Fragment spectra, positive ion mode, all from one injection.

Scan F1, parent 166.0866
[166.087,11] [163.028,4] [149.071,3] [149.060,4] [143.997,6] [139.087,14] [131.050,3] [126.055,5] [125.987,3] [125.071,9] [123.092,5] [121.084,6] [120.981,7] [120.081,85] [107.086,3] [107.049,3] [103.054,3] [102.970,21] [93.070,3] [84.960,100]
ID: The ion is C9H12NO2+. Much of the strong signal is not assigned to this ion. RT 1.3 min.

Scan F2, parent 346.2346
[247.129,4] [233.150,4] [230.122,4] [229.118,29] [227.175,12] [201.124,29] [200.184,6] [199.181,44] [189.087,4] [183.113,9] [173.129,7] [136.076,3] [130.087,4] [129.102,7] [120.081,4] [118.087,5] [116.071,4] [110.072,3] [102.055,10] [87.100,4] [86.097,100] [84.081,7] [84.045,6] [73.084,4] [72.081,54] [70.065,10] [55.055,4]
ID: [M+H]+ of C16H31N3O5; a weak lead is Leu-Thr-Ile, CCC(C)C(NC(=O)C(NC(=O)C(N)CC(C)C)C(C)O)C(=O)O or something close to it. Class: Polypeptides. Confidence 0.51. RT 1.3 min.
Fragment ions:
55.055: C4H7+
70.065: C4H8N+
72.081: C4H10N+
84.045: C4H6NO+
84.081: C5H10N+
86.097: C5H12N+
102.055: C4H8NO2+
116.071: C5H10NO2+
118.087: C5H12NO2+
129.102: C6H13N2O+
130.087: C6H12NO2+
173.129: C8H17N2O2+
183.113: C9H15N2O2+
199.181: C11H23N2O+
201.124: C9H17N2O3+
227.175: C12H23N2O2+
229.118: C10H17N2O4+
233.150: C10H21N2O4+
247.129: C10H19N2O5+ (C6H13N lost)

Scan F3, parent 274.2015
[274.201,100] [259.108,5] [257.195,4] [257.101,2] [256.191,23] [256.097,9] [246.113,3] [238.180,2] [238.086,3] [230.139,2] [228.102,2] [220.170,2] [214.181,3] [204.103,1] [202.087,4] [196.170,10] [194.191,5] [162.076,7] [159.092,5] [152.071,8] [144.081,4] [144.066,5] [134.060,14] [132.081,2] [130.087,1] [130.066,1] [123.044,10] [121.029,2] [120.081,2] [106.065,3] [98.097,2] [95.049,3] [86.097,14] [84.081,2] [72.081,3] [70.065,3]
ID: Ion formula probably C14H28NO4+. Confidence 0.80. RT 1.3 min.
Fragment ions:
70.065: C4H8N+
72.081: C4H10N+
84.081: C5H10N+
86.097: C5H12N+
95.049: C6H7O+
98.097: C6H12N+
106.065: C7H8N+
120.081: C8H10N+
121.029: C7H5O2+
123.044: C7H7O2+
130.066: C9H8N+
130.087: C6H12NO2+
132.081: C9H10N+
134.060: C8H8NO+
144.066: C6H10NO3+
144.081: C10H10N+
162.076: C6H12NO4+
194.191: C13H24N+ (CH4O4 lost)
196.170: C12H22NO+ (C2H6O3 lost)
214.181: C12H24NO2+ (C2H4O2 lost)
220.170: C14H22NO+ (3 H2O lost)
230.139: C11H20NO4+ (C3H8 lost)
238.180: C14H24NO2+ (2 H2O lost)
256.191: C14H26NO3+ (H2O lost)
274.201: precursor

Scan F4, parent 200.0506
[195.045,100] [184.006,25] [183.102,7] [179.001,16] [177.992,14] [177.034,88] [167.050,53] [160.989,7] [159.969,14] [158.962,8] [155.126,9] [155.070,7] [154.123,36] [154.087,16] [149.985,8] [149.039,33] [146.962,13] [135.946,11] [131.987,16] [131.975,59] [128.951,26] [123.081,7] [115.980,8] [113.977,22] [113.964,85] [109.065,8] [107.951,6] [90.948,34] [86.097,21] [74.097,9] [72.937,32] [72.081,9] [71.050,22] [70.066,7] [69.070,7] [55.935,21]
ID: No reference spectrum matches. No confident formula. Neutral losses: C5H8 to 131.987. Fragments with one fitting formula: 155.070 C8H11O3+, 123.081 C8H11O+, 109.065 C7H9O+, 71.050 C4H7O+, 70.066 C4H8N+, 69.070 C5H9+. RT 1.3 min.

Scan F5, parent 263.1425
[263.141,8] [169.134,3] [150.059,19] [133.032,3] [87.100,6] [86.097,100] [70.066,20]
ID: C11H23N2O3S+; most likely C11H22N2O3S as [M+H]+. No structure assigned. Class: Carboxylic acids and derivatives. Confidence 0.93. RT 1.3 min.
Fragment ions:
70.066: C4H8N+
86.097: C5H12N+
150.059: C5H12NO2S+
263.141: precursor
Ranked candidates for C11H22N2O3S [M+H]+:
Leu-met, CSCCC(NC(=O)C(N)CC(C)C)C(=O)O (0.17)
H-Ile-Met-OH, CCC(C)C(N)C(=O)NC(CCSC)C(=O)O (0.07)
something else (0.76)

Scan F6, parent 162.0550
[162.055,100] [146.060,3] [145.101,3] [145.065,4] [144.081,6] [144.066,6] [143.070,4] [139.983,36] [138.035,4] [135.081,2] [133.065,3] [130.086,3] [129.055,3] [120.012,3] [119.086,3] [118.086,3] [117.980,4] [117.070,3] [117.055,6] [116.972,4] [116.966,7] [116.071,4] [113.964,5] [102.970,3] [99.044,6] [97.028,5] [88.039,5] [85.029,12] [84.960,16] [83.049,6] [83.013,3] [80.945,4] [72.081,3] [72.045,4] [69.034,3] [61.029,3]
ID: Ion formula probably C9H8NO2+. RT 1.3 min.

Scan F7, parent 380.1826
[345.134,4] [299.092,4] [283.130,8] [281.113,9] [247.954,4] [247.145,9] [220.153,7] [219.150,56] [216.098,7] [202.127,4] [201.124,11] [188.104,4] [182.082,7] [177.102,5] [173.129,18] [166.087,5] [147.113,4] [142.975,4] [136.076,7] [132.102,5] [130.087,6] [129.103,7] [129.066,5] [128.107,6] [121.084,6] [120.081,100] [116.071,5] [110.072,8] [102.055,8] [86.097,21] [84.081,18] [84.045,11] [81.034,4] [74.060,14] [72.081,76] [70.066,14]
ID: Likely Val-Phe-Asp, CC(C)C(N)C(=O)NC(Cc1ccccc1)C(=O)NC(CC(=O)O)C(=O)O or a close isomer (C18H25N3O6, [M+H]+). Class: Polypeptides. Confidence 0.70. RT 1.3 min.
Fragment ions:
70.066: C4H8N+
72.081: C4H10N+
74.060: C3H8NO+
84.045: C4H6NO+
84.081: C5H10N+
86.097: C5H12N+
102.055: C4H8NO2+
110.072: C5H8N3+
116.071: C5H10NO2+
120.081: C8H10N+
128.107: C7H14NO+
129.066: C5H9N2O2+
129.103: C6H13N2O+
130.087: C6H12NO2+
132.102: C6H14NO2+
136.076: C8H10NO+
147.113: C6H15N2O2+
166.087: C9H12NO2+
173.129: C8H17N2O2+
177.102: C10H13N2O+
182.082: C9H12NO3+
201.124: C9H17N2O3+
216.098: C8H14N3O4+
219.150: C13H19N2O+
247.145: C14H19N2O2+
281.113: C13H17N2O5+ (C5H9NO lost)
283.130: C13H19N2O5+ (C5H7NO lost)
Ranked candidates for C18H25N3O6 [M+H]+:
Val-Phe-Asp, CC(C)C(N)C(=O)NC(Cc1ccccc1)C(=O)NC(CC(=O)O)C(=O)O (0.70)
something else (0.30)

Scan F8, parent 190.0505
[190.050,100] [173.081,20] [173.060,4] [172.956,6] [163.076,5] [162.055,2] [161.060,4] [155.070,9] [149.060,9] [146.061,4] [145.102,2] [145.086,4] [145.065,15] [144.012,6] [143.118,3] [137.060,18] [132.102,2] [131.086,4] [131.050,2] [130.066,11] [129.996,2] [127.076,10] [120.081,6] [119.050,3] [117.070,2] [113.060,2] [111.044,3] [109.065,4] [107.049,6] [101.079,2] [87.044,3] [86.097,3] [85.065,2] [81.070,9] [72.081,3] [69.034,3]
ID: Ion formula probably C10H8NO3+. A better scan would help confirm this. RT 1.3 min.

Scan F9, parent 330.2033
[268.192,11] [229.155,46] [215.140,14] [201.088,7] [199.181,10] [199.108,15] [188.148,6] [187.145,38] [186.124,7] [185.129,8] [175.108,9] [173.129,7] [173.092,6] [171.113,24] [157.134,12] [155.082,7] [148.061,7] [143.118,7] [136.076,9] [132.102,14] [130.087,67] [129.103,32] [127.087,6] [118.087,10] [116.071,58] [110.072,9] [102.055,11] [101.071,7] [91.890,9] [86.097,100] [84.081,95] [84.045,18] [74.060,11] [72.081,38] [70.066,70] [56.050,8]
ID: C15H28N3O5+; most likely C15H27N3O5 as [M+H]+. No structure assigned. Confidence 0.85. RT 1.4 min.
Fragment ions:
56.050: C3H6N+
70.066: C4H8N+
72.081: C4H10N+
74.060: C3H8NO+
84.045: C4H6NO+
84.081: C5H10N+
86.097: C5H12N+
101.071: C4H9N2O+
102.055: C4H8NO2+
110.072: C5H8N3+
116.071: C5H10NO2+
118.087: C5H12NO2+
127.087: C6H11N2O+
129.103: C6H13N2O+
130.087: C6H12NO2+
132.102: C6H14NO2+
136.076: C8H10NO+
143.118: C7H15N2O+
148.061: C5H10NO4+
155.082: C7H11N2O2+
157.134: C8H17N2O+
171.113: C8H15N2O2+
173.092: C7H13N2O3+
173.129: C8H17N2O2+
175.108: C7H15N2O3+
185.129: C9H17N2O2+
186.124: C8H16N3O2+
187.145: C9H19N2O2+
199.108: C9H15N2O3+
199.181: C11H23N2O+
201.088: C8H13N2O4+
215.140: C10H19N2O3+
229.155: C11H21N2O3+

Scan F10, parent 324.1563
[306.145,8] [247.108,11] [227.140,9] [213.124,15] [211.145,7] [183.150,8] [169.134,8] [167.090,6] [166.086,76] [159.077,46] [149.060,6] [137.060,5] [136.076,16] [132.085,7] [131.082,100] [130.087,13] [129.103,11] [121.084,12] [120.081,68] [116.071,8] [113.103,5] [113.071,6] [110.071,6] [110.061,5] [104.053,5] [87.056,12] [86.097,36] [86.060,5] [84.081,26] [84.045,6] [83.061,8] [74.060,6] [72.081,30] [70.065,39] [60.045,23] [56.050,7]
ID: [M+H]+ of C15H21N3O5; a weak lead is Ser-Ala-Phe, CC(NC(=O)C(N)CO)C(=O)NC(Cc1ccccc1)C(=O)O or something close to it. Class: Polypeptides. Confidence 0.63. RT 1.4 min.
Fragment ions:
56.050: C3H6N+
60.045: C2H6NO+
70.065: C4H8N+
72.081: C4H10N+
74.060: C3H8NO+
83.061: C4H7N2+
84.045: C4H6NO+
84.081: C5H10N+
86.060: C4H8NO+
86.097: C5H12N+
87.056: C3H7N2O+
110.061: C6H8NO+
110.071: C5H8N3+
113.071: C5H9N2O+
116.071: C5H10NO2+
120.081: C8H10N+
129.103: C6H13N2O+
130.087: C6H12NO2+
131.082: C5H11N2O2+
136.076: C8H10NO+
137.060: C8H9O2+
149.060: C9H9O2+
159.077: C6H11N2O3+
166.086: C9H12NO2+
169.134: C9H17N2O+
183.150: C10H19N2O+
211.145: C11H19N2O2+
213.124: C10H17N2O3+
227.140: C11H19N2O3+ (C4H3NO2 lost)
247.108: C13H15N2O3+ (C2H7NO2 lost)
306.145: C15H20N3O4+ (H2O lost)
Ranked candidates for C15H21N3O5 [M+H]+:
Ser-Ala-Phe, CC(NC(=O)C(N)CO)C(=O)NC(Cc1ccccc1)C(=O)O (0.63)
something else (0.37)

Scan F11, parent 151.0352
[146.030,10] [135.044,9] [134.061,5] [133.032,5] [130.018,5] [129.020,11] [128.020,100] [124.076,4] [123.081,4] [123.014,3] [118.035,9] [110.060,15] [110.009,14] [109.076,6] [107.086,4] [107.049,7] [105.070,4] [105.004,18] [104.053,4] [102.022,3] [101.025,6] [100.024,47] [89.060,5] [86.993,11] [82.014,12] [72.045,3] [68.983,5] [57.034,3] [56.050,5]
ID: Probably not a sample metabolite as such: magnesium adduct ion, MgC5H7N2O2+. Confidence 0.79. RT 1.4 min.

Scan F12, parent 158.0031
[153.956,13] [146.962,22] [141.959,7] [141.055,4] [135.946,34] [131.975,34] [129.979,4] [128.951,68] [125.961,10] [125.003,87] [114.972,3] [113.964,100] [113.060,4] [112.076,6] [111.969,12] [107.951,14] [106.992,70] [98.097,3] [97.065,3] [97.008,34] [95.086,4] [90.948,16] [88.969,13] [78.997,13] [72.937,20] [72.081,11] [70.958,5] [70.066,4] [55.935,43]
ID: Reads as inorganic or metal-containing ion. A better scan would help confirm this. Confidence 0.78. RT 1.4 min.

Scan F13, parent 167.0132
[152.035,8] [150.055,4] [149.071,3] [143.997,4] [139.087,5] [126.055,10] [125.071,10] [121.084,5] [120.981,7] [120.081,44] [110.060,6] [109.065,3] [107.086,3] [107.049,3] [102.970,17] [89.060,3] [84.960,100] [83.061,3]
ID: Probably not a sample metabolite as such: calcium adduct ion, CaC5H7N2O2+. Confidence 0.86. RT 1.4 min.

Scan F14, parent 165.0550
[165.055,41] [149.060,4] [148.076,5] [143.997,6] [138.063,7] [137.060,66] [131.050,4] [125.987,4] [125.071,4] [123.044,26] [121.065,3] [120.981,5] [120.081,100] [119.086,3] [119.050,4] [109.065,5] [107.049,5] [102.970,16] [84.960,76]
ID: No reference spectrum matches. No confident formula. Neutral losses: CO to 137.060, C2H2O to 123.044. Fragments with one fitting formula: 137.060 C8H9O2+, 123.044 C7H7O2+, 107.049 C7H7O+. RT 1.4 min.

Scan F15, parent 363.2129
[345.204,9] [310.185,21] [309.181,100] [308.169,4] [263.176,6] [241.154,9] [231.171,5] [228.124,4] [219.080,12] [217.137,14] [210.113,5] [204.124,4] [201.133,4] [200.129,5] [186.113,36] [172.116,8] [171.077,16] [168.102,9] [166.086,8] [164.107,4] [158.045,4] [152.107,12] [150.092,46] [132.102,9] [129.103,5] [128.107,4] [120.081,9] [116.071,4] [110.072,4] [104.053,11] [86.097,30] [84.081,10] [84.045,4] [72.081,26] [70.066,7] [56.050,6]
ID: C16H31N2O7+; most likely C16H30N2O7 as [M+H]+. No structure assigned. Class: Carboxylic acids and derivatives. Confidence 0.90. RT 1.4 min.
Fragment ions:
56.050: C3H6N+
70.066: C4H8N+
72.081: C4H10N+
84.045: C4H6NO+
84.081: C5H10N+
86.097: C5H12N+
120.081: C8H10N+
129.103: C6H13N2O+
132.102: C6H14NO2+
150.092: C9H12NO+
152.107: C9H14NO+
166.086: C9H12NO2+
168.102: C9H14NO2+
171.077: C7H11N2O3+
186.113: C9H16NO3+
200.129: C10H18NO3+
231.171: C11H23N2O3+
241.154: C12H21N2O3+
263.176: C15H23N2O2+
309.181: C16H25N2O4+ (3 H2O lost)
345.204: C16H29N2O6+ (H2O lost)

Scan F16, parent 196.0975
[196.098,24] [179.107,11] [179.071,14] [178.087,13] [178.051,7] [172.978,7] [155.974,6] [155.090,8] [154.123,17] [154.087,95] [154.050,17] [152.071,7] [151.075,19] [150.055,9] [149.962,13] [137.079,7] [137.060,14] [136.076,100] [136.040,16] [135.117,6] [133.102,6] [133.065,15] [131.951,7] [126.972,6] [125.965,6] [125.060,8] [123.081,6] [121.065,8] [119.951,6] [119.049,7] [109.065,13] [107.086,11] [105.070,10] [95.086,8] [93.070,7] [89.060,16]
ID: C10H14NO3+; most likely C10H13NO3 as [M+H]+. No structure assigned. Confidence 0.74. RT 1.4 min.
Fragment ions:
89.060: C4H9O2+
93.070: C7H9+
95.086: C7H11+
105.070: C8H9+ (C2H5NO3 lost)
107.086: C8H11+ (C2H3NO3 lost)
109.065: C7H9O+ (C3H5NO2 lost)
119.049: C8H7O+ (C2H7NO2 lost)
121.065: C8H9O+ (C2H5NO2 lost)
123.081: C8H11O+ (C2H3NO2 lost)
125.060: C7H9O2+ (C3H5NO lost)
133.065: C9H9O+ (CH5NO2 lost)
136.040: C7H6NO2+ (C3H8O lost)
136.076: C8H10NO+ (C2H4O2 lost)
137.060: C8H9O2+ (C2H5NO lost)
150.055: C8H8NO2+ (C2H6O lost)
151.075: C9H11O2+ (CH3NO lost)
152.071: C8H10NO2+ (C2H4O lost)
154.050: C7H8NO3+ (C3H6 lost)
154.087: C8H12NO2+ (C2H2O lost)
178.087: C10H12NO2+ (H2O lost)
179.071: C10H11O3+ (NH3 lost)
196.098: precursor

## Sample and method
Sample origin: Homo sapiens
MS platform: Q Exactive
Preparation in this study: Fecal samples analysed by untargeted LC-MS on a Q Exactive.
Material: feces
Clinical group: inflammatory bowel disease
Data set: IBD Stool Samples Metabolomics
